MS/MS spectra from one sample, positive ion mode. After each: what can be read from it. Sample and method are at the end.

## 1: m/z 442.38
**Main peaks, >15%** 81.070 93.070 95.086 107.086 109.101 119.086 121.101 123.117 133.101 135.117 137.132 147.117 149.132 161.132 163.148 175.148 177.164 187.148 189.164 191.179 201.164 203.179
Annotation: By mass alone: 163.148 C12H19+, 137.132 C10H17+, 119.086 C9H11+, 109.101 C8H13+, 107.086 C8H11+, 95.086 C7H11+, 93.070 C7H9+, 81.070 C6H9+. It comes off at 5.4 min.

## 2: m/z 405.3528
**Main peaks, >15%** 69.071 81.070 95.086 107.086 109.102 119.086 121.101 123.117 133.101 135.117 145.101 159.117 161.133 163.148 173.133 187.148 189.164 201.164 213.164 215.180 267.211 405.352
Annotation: By mass alone: 163.148 C12H19+, 119.086 C9H11+, 109.102 C8H13+, 107.086 C8H11+, 95.086 C7H11+, 81.070 C6H9+. It comes off at 5.4 min.

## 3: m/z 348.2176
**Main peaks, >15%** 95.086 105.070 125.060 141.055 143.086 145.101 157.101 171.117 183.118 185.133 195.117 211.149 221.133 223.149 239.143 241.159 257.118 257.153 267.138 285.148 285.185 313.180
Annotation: By mass alone: 171.117 C13H15+, 157.101 C12H13+, 143.086 C11H11+, 141.055 C7H9O3+, 125.060 C7H9O2+, 105.070 C8H9+, 95.086 C7H11+. It comes off at 5.5 min.

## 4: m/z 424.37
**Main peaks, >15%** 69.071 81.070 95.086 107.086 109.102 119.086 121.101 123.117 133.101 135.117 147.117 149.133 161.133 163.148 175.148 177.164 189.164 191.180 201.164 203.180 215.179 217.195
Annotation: By mass alone: 163.148 C12H19+, 119.086 C9H11+, 109.102 C8H13+, 107.086 C8H11+, 95.086 C7H11+, 81.070 C6H9+, 69.071 C5H9+. It comes off at 5.5 min.

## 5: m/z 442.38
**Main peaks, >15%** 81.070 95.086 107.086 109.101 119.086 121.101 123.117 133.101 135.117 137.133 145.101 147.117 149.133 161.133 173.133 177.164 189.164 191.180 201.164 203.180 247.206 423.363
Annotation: By mass alone: 137.133 C10H17+, 119.086 C9H11+, 109.101 C8H13+, 107.086 C8H11+, 95.086 C7H11+, 81.070 C6H9+. It comes off at 5.5 min.

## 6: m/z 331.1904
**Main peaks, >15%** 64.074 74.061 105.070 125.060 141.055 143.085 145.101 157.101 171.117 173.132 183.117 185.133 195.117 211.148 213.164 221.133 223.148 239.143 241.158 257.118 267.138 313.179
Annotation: By mass alone: 171.117 C13H15+, 157.101 C12H13+, 143.085 C11H11+, 141.055 C7H9O3+, 125.060 C7H9O2+, 105.070 C8H9+, 74.061 C3H8NO+. It comes off at 5.5 min.

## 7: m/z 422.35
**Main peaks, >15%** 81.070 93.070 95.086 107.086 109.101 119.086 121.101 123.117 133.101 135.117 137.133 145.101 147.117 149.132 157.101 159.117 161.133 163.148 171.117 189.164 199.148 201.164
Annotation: By mass alone: 171.117 C13H15+, 163.148 C12H19+, 157.101 C12H13+, 137.133 C10H17+, 119.086 C9H11+, 109.101 C8H13+, 107.086 C8H11+, 95.086 C7H11+, 93.070 C7H9+, 81.070 C6H9+. It comes off at 5.5 min.

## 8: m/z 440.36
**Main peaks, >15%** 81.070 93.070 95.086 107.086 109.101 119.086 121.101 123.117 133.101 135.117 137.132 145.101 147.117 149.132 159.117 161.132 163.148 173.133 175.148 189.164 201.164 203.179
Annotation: By mass alone: 163.148 C12H19+, 137.132 C10H17+, 119.086 C9H11+, 109.101 C8H13+, 107.086 C8H11+, 95.086 C7H11+, 93.070 C7H9+, 81.070 C6H9+. It comes off at 5.5 min.

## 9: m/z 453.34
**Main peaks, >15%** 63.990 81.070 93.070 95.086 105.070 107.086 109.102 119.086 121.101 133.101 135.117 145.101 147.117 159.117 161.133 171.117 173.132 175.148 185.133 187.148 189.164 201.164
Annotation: By mass alone: 171.117 C13H15+, 119.086 C9H11+, 109.102 C8H13+, 107.086 C8H11+, 105.070 C8H9+, 95.086 C7H11+, 93.070 C7H9+, 81.070 C6H9+. It comes off at 5.6 min.

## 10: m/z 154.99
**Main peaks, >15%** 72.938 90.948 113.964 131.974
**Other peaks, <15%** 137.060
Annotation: Likely inorganic or metal-containing ion. It comes off at 5.6 min.

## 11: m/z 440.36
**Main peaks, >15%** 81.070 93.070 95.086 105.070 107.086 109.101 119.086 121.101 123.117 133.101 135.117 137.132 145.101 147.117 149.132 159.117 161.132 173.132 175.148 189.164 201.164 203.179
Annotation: By mass alone: 137.132 C10H17+, 119.086 C9H11+, 109.101 C8H13+, 107.086 C8H11+, 105.070 C8H9+, 95.086 C7H11+, 93.070 C7H9+, 81.070 C6H9+. It comes off at 5.6 min.

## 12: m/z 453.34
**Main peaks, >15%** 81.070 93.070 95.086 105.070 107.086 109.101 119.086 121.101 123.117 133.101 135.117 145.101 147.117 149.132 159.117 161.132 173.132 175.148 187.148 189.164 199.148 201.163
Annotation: By mass alone: 119.086 C9H11+, 109.101 C8H13+, 107.086 C8H11+, 105.070 C8H9+, 95.086 C7H11+, 93.070 C7H9+, 81.070 C6H9+. It comes off at 5.6 min.

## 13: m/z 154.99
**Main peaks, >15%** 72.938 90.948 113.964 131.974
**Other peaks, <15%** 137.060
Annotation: Likely inorganic or metal-containing ion. It comes off at 5.6 min.

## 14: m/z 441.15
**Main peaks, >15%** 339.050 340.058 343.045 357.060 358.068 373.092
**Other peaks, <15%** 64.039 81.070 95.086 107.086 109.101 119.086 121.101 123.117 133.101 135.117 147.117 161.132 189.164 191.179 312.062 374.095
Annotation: By mass alone: 119.086 C9H11+, 109.101 C8H13+, 107.086 C8H11+, 95.086 C7H11+, 81.070 C6H9+. It comes off at 5.6 min.

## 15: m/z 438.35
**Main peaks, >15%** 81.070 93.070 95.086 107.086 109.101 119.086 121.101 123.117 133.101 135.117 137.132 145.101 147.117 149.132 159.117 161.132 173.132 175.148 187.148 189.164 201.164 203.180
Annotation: By mass alone: 137.132 C10H17+, 119.086 C9H11+, 109.101 C8H13+, 107.086 C8H11+, 95.086 C7H11+, 93.070 C7H9+, 81.070 C6H9+. It comes off at 5.6 min.

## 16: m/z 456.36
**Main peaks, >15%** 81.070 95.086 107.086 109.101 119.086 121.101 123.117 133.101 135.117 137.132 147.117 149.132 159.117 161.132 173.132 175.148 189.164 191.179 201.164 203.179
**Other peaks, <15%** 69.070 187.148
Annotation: By mass alone: 137.132 C10H17+, 119.086 C9H11+, 109.101 C8H13+, 107.086 C8H11+, 95.086 C7H11+, 81.070 C6H9+, 69.070 C5H9+. It comes off at 5.6 min.

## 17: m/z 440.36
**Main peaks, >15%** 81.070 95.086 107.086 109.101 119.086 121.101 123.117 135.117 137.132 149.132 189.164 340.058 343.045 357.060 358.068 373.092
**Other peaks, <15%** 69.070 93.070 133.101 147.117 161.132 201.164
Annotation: By mass alone: 137.132 C10H17+, 119.086 C9H11+, 109.101 C8H13+, 107.086 C8H11+, 95.086 C7H11+, 93.070 C7H9+, 81.070 C6H9+, 69.070 C5H9+. It comes off at 5.7 min.

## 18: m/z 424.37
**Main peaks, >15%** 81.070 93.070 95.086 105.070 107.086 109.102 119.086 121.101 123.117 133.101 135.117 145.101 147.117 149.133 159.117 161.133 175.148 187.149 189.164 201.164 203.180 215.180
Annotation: By mass alone: 119.086 C9H11+, 109.102 C8H13+, 107.086 C8H11+, 105.070 C8H9+, 95.086 C7H11+, 93.070 C7H9+, 81.070 C6H9+. It comes off at 5.7 min.

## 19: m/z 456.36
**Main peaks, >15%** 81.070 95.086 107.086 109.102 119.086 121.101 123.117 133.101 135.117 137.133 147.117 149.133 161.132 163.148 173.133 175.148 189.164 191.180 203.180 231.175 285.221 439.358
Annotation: By mass alone: 163.148 C12H19+, 137.133 C10H17+, 119.086 C9H11+, 109.102 C8H13+, 107.086 C8H11+, 95.086 C7H11+, 81.070 C6H9+. It comes off at 5.7 min.

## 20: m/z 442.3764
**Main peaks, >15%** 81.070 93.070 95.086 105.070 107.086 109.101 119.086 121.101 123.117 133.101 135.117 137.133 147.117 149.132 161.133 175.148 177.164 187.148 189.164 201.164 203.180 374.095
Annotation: Ion formula probably C30H49O2+. What was isolated is the M+1 isotope of that ion. It comes off at 5.7 min.

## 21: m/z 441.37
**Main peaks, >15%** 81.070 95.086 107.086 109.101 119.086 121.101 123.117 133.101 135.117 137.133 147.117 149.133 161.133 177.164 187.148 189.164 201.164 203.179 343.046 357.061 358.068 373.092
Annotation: By mass alone: 137.133 C10H17+, 119.086 C9H11+, 109.101 C8H13+, 107.086 C8H11+, 95.086 C7H11+, 81.070 C6H9+. It comes off at 5.7 min.

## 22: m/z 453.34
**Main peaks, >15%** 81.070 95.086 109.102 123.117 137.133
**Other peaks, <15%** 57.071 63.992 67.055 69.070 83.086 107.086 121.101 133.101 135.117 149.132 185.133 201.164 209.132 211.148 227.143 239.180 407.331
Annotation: By mass alone: 137.133 C10H17+, 109.102 C8H13+, 107.086 C8H11+, 95.086 C7H11+, 83.086 C6H11+, 81.070 C6H9+, 69.070 C5H9+, 67.055 C5H7+. It comes off at 5.7 min.

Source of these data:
Organism: Euphorbiaceae
MS platform: Q-Exactive Plus
Preparation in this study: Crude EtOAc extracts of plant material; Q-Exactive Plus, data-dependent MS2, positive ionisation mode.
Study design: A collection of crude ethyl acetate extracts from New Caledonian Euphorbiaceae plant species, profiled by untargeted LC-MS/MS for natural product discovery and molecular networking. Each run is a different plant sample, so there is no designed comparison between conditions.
Material: plant crude extract
Extract: ethyl acetate
Setting: New Caledonia
Method: Q-Exactive Plus, ddMS2, positive mode
Project: New Caledonian Euphorbiaceae part1
MassIVE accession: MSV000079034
